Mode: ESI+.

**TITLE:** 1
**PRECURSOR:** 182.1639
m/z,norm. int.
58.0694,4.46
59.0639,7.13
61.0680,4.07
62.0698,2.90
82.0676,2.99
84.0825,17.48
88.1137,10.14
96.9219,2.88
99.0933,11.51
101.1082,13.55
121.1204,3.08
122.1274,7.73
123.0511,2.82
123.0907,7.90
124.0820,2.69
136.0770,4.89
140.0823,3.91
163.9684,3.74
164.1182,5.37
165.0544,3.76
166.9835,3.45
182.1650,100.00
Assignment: Neutral losses: C3H9N to 123.0907. Tentative composition C10H20N3+. This spectrum alone may not be enough to confirm it. RT 13.2 min.

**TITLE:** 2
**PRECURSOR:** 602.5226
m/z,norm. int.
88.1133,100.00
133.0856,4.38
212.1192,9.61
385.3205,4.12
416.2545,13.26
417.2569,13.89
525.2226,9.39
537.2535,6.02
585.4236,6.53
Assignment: Low-mass fragments fit 88.1133 C5H14N+. Formula candidates: C37H68N3O3+ (48% of fragment height). RT 12.9 min.

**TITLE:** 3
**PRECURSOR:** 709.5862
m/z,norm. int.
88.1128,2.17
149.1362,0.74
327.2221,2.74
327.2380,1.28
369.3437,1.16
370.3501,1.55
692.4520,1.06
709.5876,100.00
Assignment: The ion is C48H78NaO2+. Another ion of the same compound would help confirm this. RT 10.7 min.

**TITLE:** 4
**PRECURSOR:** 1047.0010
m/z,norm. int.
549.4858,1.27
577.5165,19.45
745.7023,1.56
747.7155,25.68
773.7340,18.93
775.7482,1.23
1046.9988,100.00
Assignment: Tentative composition C67H132NO6+. Confidence 0.81. RT 12.6 min.

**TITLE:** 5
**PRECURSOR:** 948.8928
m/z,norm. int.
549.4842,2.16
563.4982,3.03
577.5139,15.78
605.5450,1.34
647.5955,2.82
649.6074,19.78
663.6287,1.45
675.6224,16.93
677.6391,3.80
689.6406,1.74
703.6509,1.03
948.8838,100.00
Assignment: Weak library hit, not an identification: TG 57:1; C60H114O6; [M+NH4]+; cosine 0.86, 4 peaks. RT 11.4 min.

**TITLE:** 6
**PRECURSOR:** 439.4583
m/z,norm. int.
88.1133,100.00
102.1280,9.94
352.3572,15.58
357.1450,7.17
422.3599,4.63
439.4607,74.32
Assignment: Tentative composition C28H59N2O+. This scan alone may not settle the call. Confidence 0.70. RT 16.6 min.

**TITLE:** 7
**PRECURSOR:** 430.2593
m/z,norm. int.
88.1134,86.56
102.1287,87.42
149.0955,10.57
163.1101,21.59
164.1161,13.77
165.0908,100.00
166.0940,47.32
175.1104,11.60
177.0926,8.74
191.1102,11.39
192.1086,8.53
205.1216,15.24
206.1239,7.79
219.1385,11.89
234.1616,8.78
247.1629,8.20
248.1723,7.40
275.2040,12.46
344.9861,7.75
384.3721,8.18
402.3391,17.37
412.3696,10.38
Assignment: Low-mass fragments fit 102.1287 C6H16N+. RT 11.5 min.

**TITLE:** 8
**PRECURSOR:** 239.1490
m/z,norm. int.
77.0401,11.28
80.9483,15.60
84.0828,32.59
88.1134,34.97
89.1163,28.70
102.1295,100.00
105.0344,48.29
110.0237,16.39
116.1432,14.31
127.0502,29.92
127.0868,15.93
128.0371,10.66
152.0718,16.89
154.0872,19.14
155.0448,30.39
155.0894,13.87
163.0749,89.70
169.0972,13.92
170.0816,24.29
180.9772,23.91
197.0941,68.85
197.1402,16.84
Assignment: Neutral losses: C2H2O to 197.1402. Low-mass fragments fit 127.0502 C5H7N2O2+, 116.1432 C7H18N+, 110.0237 C5H4NO2+. RT 13.6 min.

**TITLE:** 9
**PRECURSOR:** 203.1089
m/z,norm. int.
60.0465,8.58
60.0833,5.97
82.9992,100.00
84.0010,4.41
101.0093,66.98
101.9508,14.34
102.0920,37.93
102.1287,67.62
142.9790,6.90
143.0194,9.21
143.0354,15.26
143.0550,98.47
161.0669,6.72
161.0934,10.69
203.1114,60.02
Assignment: No annotation. RT 15.3 min.

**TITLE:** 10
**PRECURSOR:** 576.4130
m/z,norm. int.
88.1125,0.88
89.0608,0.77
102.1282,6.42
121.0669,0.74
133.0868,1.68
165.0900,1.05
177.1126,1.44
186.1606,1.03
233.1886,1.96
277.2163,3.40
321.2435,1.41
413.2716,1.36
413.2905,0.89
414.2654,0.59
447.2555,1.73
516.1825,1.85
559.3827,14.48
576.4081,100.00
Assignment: Low-mass fragments fit 133.0868 C6H13O3+, 102.1282 C6H16N+, 88.1125 C5H14N+. RT 13.2 min.

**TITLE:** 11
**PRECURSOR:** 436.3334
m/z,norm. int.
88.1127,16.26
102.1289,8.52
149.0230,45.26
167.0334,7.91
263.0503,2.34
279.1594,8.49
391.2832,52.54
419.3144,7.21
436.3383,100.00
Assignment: Low-mass fragments fit 102.1289 C6H16N+, 88.1127 C5H14N+. RT 16.0 min.

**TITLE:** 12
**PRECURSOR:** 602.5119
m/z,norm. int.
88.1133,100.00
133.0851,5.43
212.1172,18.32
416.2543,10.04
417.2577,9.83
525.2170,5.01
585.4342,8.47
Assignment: Low-mass fragments fit 88.1133 C5H14N+. Formula candidates: C38H68NO4+ (46% of fragment height). RT 15.6 min.

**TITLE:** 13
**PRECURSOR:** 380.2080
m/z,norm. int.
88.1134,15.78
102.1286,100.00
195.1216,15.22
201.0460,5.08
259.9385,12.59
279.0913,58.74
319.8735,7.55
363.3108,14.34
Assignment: Low-mass fragments fit 102.1286 C6H16N+. Formula candidates: C17H34NO6S+ (54% of fragment height). RT 13.8 min.

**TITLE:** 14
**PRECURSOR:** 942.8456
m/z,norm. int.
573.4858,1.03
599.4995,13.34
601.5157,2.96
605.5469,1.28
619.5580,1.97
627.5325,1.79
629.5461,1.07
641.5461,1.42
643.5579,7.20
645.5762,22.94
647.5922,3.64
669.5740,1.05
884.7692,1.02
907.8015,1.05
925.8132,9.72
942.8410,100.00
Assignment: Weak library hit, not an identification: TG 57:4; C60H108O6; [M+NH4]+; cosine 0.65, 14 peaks. RT 10.8 min.

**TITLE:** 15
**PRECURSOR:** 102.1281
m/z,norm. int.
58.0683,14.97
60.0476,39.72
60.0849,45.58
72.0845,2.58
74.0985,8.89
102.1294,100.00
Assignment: Neutral losses: C2H4 to 74.0985. Tentative composition C6H16N+. Much of the strong signal is not assigned to this ion. RT 11.3 min.

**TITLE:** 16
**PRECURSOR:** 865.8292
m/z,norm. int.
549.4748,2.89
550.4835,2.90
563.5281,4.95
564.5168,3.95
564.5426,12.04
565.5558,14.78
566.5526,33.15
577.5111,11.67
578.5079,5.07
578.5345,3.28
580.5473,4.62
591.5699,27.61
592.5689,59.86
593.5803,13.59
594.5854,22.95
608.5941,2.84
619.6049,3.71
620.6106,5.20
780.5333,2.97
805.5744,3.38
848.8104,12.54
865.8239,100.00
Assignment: Neutral losses: NH3 to 848.8104. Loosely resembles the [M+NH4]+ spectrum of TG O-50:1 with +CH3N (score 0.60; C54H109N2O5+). RT 11.2 min.

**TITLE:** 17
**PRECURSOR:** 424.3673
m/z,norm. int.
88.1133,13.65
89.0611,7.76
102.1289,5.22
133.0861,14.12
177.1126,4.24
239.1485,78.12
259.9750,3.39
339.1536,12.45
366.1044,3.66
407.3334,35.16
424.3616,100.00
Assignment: Low-mass fragments fit 102.1289 C6H16N+, 88.1133 C5H14N+. RT 14.6 min.

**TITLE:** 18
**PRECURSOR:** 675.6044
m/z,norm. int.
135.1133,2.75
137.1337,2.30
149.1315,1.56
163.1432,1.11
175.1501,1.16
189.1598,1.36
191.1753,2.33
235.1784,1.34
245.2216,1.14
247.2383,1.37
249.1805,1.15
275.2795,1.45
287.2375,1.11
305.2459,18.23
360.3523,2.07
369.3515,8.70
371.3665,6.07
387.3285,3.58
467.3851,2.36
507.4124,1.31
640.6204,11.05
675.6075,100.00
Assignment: Tentative composition C47H79O2+. RT 10.7 min.

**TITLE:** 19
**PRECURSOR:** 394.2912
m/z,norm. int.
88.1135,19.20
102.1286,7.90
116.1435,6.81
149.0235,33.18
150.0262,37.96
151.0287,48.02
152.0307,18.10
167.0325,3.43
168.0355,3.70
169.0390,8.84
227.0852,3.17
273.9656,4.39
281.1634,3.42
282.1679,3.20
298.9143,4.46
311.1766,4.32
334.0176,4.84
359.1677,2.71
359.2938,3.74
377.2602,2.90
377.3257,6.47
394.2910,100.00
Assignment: Low-mass fragments fit 116.1435 C7H18N+, 102.1286 C6H16N+. RT 15.0 min.

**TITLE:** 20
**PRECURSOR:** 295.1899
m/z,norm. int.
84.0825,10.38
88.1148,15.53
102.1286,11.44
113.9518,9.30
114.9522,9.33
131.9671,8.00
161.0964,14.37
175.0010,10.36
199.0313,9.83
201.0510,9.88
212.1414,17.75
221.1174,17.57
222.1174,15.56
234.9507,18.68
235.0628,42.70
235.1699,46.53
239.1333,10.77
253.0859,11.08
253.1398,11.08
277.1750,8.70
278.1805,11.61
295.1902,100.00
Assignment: Neutral losses: C2H4O2 to 235.1699. Low-mass fragments fit 102.1286 C6H16N+. RT 11.3 min.

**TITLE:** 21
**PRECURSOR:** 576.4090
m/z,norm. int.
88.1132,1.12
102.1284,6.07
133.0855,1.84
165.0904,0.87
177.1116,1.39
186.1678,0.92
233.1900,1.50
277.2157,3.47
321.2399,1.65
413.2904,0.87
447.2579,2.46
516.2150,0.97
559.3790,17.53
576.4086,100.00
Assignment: The ion is C30H58NO9+. RT 16.9 min.

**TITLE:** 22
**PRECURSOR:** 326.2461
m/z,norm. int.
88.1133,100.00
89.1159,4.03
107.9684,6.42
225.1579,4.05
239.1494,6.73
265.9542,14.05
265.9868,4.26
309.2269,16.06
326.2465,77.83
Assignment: Low-mass fragments fit 88.1133 C5H14N+. Formula candidates: C22H32NO+ (31% of fragment height). RT 16.9 min.

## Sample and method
Organism: Rattus norvegicus
Strain: low responder to training (LRT)
Treatment: untrained control
Material: plasma
Method: RP LC-QTOF
Sex: Female
Time: 106 week of age
Data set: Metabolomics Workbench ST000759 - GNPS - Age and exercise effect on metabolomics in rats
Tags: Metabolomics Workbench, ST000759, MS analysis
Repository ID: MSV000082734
